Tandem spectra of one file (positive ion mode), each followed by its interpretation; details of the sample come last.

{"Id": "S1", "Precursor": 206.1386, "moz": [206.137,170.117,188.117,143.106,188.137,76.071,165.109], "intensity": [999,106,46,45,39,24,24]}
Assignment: Tentatively Dexpanthenol, CC(C)(CO)C(O)C(=O)NCCCO (C9H19NO4, [M+H]+). Elutes at 4.8 min.
Structure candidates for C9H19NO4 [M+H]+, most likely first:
- Dexpanthenol, CC(C)(CO)C(O)C(=O)NCCCO 56%
- not listed 44%
Peak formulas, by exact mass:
- 143.106 = C8H15O2+
- 170.117 = C9H16NO2+
- 206.137 = C9H20NO4+ precursor

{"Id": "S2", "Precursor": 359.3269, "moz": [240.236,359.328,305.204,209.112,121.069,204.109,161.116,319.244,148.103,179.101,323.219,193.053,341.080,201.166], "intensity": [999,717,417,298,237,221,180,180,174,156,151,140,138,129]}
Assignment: Tentative composition C20H43N2O3+. This scan alone may not settle the call. Some main peaks are unassigned, so the spectrum may be mixed. Elutes at 4.5 min.

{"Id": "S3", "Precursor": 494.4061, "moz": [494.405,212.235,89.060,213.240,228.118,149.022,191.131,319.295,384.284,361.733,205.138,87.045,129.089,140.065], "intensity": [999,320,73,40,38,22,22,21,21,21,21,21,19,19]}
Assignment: C26H56NO7+; most likely C26H55NO7 as [M+H]+. No structure assigned. This scan alone may not settle the call. Elutes at 5.0 min.
Peak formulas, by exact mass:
- 87.045 = C4H7O2+
- 212.235 = C14H30N+
- 494.405 = C26H56NO7+ precursor

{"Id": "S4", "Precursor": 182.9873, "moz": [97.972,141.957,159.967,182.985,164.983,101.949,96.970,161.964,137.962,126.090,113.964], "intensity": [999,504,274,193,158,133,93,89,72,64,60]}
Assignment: Probably not a sample metabolite as such: iron adduct ion, FeC5H7N2O2+. Elutes at 4.7 min.

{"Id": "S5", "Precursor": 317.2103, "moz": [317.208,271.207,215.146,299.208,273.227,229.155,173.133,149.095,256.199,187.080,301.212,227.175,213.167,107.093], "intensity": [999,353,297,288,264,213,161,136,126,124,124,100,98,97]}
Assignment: C20H29O3+; most likely C20H28O3 as [M+H]+. No structure assigned. Elutes at 5.0 min.

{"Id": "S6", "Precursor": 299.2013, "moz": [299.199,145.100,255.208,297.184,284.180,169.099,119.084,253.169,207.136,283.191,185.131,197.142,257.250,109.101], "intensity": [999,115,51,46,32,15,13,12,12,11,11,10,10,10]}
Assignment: Tentative composition C20H27O2+. Elutes at 5.0 min.
Peak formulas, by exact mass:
- 109.101 = C8H13+
- 119.084 = C9H11+
- 145.100 = C11H13+
- 185.131 = C14H17+
- 207.136 = C13H19O2+
- 255.208 = C19H27+
- 299.199 = C20H27O2+ precursor

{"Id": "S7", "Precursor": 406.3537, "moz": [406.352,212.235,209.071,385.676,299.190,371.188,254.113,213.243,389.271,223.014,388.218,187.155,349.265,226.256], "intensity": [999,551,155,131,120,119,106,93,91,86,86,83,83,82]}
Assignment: Tentative composition C22H48NO5+. This scan alone may not settle the call. Elutes at 5.0 min.

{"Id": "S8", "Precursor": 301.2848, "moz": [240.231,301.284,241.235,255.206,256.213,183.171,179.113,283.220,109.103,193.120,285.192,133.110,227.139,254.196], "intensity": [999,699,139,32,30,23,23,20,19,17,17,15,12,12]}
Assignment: C17H37N2O2+; most likely C17H36N2O2 as [M+H]+. No structure assigned. This scan alone may not settle the call. Elutes at 4.7 min.
Structure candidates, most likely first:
- lauramidopropyl dimethylamine oxide, CCCCCCCCCCCC(=O)NCCC[N+](C)(C)[O-] as [M+H]+ 35%
- N-[3-(2-hydroxyethylamino)propyl]dodecanamide, CCCCCCCCCCCC(=O)NCCCNCCO as [M+H]+ 12%
- N-[2-(2-hydroxyethylamino)ethyl]tridecanamide, CCCCCCCCCCCCC(=O)NCCNCCO as [M+H]+ 7%
- N-[3-(1-hydroxyethylamino)propyl]dodecanamide, CCCCCCCCCCCC(=O)NCCCNC(C)O as [M+H]+ 5%
- 3-(dodecanoylamino)propyl-hydroxy-dimethylazanium, CCCCCCCCCCCC(=O)NCCC[N+](C)(C)O as [M]+ 3%
- not listed 38%
Peak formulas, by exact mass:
- 240.231 = C15H30NO+
- 301.284 = C17H37N2O2+ precursor

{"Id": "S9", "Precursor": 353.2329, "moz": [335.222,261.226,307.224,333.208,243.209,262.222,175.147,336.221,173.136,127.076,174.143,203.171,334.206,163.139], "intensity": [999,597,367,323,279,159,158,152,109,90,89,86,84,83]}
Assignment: Tentative composition C20H33O5+. Elutes at 4.6 min.
Peak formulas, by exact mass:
- 127.076 = C7H11O2+
- 175.147 = C13H19+
- 243.209 = C18H27+
- 307.224 = C19H31O3+
- 335.222 = C20H31O4+

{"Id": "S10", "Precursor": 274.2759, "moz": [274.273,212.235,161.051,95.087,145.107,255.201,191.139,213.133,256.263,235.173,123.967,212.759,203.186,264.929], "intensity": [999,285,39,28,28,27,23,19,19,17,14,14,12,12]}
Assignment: Tentative composition C16H36NO2+. Elutes at 4.8 min.
Peak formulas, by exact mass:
- 95.087 = C7H11+
- 212.235 = C14H30N+
- 256.263 = C16H34NO+
- 274.273 = C16H36NO2+ precursor

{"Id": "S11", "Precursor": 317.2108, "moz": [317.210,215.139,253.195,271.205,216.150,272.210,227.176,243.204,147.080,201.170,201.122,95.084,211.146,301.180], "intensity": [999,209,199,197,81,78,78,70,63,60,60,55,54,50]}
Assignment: Composition C20H29O3+; not identified further. Elutes at 4.6 min.

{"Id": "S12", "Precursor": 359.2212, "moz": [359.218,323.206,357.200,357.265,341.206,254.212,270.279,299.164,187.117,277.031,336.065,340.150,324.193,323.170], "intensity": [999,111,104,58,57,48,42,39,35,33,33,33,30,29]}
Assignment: Composition C20H32NaO4+; not identified further. Another ion of the same compound would help confirm this. Elutes at 4.8 min.

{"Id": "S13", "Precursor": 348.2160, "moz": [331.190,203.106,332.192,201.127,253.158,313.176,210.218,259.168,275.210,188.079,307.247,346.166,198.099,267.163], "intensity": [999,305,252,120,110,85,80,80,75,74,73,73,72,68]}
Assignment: Tentative composition C20H30NO4+. Elutes at 4.4 min.
Peak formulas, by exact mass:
- 201.127 = C14H17O+
- 203.106 = C13H15O2+
- 253.158 = C18H21O+
- 259.168 = C17H23O2+
- 313.176 = C20H25O3+
- 331.190 = C20H27O4+

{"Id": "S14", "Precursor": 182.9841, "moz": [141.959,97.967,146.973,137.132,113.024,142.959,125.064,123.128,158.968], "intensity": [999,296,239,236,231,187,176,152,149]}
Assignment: Reads as inorganic or metal-containing ion. This scan alone may not settle the call. Elutes at 4.7 min.

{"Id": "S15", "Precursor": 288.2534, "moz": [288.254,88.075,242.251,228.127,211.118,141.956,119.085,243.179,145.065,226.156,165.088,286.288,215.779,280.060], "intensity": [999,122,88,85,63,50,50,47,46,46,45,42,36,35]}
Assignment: Tentative composition C16H34NO3+. Elutes at 4.7 min.

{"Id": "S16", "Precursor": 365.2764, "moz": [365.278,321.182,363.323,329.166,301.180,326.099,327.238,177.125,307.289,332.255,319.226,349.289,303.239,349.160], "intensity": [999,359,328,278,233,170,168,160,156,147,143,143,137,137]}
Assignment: Tentative composition C19H38N2NaO3+. This scan alone may not settle the call. Some main peaks are unassigned, so the spectrum may be mixed. Elutes at 4.6 min.

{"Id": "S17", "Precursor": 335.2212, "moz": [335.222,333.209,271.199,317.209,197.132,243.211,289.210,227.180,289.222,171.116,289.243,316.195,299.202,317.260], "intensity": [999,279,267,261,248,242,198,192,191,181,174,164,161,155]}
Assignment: C20H31O4+; most likely C20H30O4 as [M+H]+. No structure assigned. Elutes at 4.6 min.

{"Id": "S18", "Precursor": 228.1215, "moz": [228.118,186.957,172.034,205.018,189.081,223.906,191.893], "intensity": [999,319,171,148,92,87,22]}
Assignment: Tentative composition C9H19NNaO4+. Another ion of the same compound would help confirm this. Elutes at 4.8 min.

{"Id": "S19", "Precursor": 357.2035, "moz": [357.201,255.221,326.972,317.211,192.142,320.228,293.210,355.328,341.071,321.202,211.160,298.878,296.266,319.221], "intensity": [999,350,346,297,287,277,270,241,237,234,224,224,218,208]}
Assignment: Composition C20H30NaO4+; not identified further. Another ion of the same compound would help confirm this. Elutes at 4.9 min.

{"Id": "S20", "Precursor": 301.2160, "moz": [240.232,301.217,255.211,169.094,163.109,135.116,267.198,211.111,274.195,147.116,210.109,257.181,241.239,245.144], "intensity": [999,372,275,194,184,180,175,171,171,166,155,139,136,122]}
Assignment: Tentative composition C20H29O2+. Some main peaks are unassigned, so the spectrum may be mixed. Elutes at 4.7 min.

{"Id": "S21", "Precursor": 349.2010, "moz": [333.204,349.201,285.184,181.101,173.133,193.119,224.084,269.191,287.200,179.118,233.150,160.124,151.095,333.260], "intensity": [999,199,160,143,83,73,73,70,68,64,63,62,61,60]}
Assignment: Tentative composition C20H29O5+. Elutes at 4.6 min.

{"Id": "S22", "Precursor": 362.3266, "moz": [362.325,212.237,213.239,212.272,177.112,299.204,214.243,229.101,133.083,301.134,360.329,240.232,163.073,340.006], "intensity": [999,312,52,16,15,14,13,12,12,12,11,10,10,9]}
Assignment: Tentatively 2-[2-[2-[2-(dodecylamino)ethoxy]ethoxy]ethoxy]ethanol, CCCCCCCCCCCCNCCOCCOCCOCCO or a related isomer (C20H43NO4, [M+H]+). This scan alone may not settle the call. Elutes at 4.9 min.
Structure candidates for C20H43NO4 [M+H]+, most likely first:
- 2-[2-[2-[2-(dodecylamino)ethoxy]ethoxy]ethoxy]ethanol, CCCCCCCCCCCCNCCOCCOCCOCCO 66%
- not listed 34%
Peak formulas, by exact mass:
- 212.237 = C14H30N+
- 362.325 = C20H44NO4+ precursor

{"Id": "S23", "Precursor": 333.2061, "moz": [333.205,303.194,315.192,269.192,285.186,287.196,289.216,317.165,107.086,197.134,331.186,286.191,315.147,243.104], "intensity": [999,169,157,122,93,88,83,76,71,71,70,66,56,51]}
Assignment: Composition C20H29O4+; not identified further. Elutes at 4.4 min.

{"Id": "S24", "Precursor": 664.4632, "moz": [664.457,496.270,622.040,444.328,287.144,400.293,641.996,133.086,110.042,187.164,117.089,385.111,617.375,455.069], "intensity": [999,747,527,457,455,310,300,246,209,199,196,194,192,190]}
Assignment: Tentative composition C34H66NO11+. This spectrum alone may not be enough to confirm it. Elutes at 5.0 min.

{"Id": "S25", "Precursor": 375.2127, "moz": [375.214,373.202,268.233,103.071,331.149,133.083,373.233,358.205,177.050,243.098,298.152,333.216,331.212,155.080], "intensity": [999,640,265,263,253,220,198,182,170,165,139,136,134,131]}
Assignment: Composition C20H32NaO5+; not identified further. Another ion of the same compound would help confirm this. Elutes at 4.6 min.

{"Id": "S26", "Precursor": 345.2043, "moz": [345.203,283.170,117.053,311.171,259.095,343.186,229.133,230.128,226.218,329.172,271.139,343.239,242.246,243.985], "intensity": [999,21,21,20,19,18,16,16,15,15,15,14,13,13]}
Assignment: Composition C19H30NaO4+; not identified further. Another ion of the same compound would help confirm this. Elutes at 4.8 min.

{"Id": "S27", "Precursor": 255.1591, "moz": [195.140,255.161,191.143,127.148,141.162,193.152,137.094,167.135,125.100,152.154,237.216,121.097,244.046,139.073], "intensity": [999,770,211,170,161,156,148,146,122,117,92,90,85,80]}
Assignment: Tentative composition C14H23O4+. This scan alone may not settle the call. Some main peaks are unassigned, so the spectrum may be mixed. Elutes at 4.5 min.

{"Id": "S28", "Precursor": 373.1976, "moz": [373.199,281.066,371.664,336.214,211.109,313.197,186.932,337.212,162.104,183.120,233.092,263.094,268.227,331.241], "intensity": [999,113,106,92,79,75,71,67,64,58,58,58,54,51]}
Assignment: Composition C20H30NaO5+; not identified further. Another ion of the same compound would help confirm this. Elutes at 4.6 min.

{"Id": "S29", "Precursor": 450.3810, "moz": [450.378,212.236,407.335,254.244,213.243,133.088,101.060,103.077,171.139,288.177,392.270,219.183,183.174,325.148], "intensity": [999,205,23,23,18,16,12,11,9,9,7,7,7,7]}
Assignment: Tentative formulas, best first: C24H52NO6+ (score 0.26, explains 65%). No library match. Elutes at 5.0 min.

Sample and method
Source: Homo sapiens
Instrument: maXis
Preparation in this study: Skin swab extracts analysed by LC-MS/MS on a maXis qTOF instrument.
Material: skin swab extract
Data set: skin swabs
